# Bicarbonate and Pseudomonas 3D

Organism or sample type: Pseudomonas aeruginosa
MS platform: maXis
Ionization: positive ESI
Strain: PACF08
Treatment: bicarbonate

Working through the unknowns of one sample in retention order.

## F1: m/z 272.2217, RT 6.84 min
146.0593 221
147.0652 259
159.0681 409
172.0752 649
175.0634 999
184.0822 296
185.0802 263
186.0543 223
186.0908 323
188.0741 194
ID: Tentative composition C15H30NO3+. Much of the strong signal is not assigned to this ion.

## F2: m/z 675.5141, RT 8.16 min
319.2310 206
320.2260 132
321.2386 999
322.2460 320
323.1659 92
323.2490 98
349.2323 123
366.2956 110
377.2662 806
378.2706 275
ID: Tentative formulas, best first: C36H71N2O9+ (score 0.14, explains 82%).

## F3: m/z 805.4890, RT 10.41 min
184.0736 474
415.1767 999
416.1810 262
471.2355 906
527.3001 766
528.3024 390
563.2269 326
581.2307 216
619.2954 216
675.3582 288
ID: Not annotated.

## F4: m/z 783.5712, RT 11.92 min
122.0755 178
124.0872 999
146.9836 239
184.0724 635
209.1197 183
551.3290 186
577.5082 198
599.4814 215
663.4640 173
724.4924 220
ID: A weak lead: PC 36:4, C44H80NO8P, [M+H]+. What was isolated is the M+1 isotope of that ion. Estimated probability 0.51.
